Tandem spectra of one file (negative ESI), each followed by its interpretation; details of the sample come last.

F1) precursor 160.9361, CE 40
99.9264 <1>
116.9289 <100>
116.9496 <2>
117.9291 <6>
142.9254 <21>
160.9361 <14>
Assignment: Reads as inorganic or metal-containing ion. Confidence 0.80. It comes off at 11.4 min.

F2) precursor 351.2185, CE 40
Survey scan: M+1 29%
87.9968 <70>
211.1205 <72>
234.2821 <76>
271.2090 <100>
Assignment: Ion formula C20H31O5-; adduct and structure open. This scan alone may not settle the call. It comes off at 11.3 min.

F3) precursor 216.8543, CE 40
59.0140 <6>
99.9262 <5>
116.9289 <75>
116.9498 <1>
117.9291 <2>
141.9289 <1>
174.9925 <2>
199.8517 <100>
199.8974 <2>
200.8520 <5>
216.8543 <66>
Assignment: Reads as inorganic or metal-containing ion. Confidence 0.80. It comes off at 11.4 min.

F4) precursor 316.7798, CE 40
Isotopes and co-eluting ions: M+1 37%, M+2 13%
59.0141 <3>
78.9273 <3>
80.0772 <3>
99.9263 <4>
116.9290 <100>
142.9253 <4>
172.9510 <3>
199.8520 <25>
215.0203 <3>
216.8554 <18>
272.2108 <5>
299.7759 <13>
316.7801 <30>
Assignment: Reads as inorganic or metal-containing ion. Confidence 0.80. It comes off at 11.3 min.

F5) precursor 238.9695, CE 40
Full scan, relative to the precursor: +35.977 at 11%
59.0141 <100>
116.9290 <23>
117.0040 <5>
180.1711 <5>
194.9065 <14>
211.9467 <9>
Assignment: Formula candidates: C9H4ClN2O2S- (score 0.32, explains 50%). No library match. It comes off at 11.4 min.

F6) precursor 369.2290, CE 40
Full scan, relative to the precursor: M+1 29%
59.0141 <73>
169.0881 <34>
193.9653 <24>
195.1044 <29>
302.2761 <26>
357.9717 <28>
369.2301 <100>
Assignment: Tentative composition C20H33O6-. This scan alone may not settle the call. It comes off at 11.4 min.

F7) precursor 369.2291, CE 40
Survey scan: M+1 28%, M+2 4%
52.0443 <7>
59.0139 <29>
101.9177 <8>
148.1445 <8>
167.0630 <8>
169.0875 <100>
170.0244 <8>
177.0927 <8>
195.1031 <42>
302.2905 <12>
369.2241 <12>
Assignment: [M-H]- of C20H34O6; best candidate, uncertain: TXB2, CCCCCC(O)C=CC1OC(O)CC(O)C1CC=CCCCC(=O)O. Confidence 0.54. It comes off at 11.2 min.
Possible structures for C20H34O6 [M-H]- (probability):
  0.54 TXB2, CCCCCC(O)C=CC1OC(O)CC(O)C1CC=CCCCC(=O)O
  0.04 CCCCCC(O)C1CC(O)C(C=CC(O)CC=CCCCC(=O)O)O1
  0.42 other
Fragment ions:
  59.0139 = C2H3O2-
  169.0875 = C9H13O3-
  177.0927 = C11H13O2-
  195.1031 = C11H15O3-

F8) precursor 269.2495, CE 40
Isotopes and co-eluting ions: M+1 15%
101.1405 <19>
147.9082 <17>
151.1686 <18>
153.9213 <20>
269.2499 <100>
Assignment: Ion formula C17H33O2-; adduct and structure open. It comes off at 11.4 min.

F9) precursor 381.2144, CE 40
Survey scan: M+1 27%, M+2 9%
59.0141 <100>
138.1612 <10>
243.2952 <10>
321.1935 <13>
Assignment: Tentative composition C17H33O9-. Confidence 0.62. It comes off at 11.4 min.
Fragment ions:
  59.0141 = C2H3O2-
  321.1935 = C15H29O7-

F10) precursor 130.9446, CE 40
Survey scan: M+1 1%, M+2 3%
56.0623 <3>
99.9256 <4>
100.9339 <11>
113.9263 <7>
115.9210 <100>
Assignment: Reads as inorganic or metal-containing ion. Confidence 0.80. It comes off at 11.3 min.

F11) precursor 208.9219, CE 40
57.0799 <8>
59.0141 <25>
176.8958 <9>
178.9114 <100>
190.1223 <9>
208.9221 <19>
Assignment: Reads as inorganic or metal-containing ion. This scan alone may not settle the call. Confidence 0.78. The spectrum may be mixed. It comes off at 11.4 min.

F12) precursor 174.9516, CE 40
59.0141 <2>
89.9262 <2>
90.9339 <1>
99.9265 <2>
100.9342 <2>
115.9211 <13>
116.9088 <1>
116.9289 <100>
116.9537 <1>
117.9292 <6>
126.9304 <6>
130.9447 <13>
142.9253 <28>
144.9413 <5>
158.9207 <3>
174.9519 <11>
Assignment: Reads as inorganic or metal-containing ion. Confidence 0.80. It comes off at 11.3 min.

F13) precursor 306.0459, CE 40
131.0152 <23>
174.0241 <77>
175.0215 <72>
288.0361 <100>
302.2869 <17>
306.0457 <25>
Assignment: Precursor loses H2O to 288.0361. Formula candidates: C14H10ClFN3O2- (score 0.29, explains 89%). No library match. It comes off at 11.4 min.

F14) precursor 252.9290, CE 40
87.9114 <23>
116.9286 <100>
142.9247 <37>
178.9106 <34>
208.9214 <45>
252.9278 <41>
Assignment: Reads as inorganic or metal-containing ion. Confidence 0.80. It comes off at 11.3 min.

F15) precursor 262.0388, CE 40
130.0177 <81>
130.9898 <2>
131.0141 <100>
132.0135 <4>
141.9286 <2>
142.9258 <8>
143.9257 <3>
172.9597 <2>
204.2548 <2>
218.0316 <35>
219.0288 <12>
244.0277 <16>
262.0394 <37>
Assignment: Reads as metal adduct ion. Confidence 0.60. It comes off at 11.4 min.

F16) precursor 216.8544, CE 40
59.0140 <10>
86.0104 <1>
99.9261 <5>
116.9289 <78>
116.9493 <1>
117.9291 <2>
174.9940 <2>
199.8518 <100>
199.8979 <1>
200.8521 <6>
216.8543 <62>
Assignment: Reads as inorganic or metal-containing ion. Confidence 0.80. It comes off at 11.3 min.

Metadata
Organism: Mus musculus
Acquired on: Thermo Q Exactive HF hybrid Orbitrap
This injection: material: anterior cingulate cortex; genotype: Shank3b knockout; treatment: KO; sample source: Anterior Cingulate Cortex
Project: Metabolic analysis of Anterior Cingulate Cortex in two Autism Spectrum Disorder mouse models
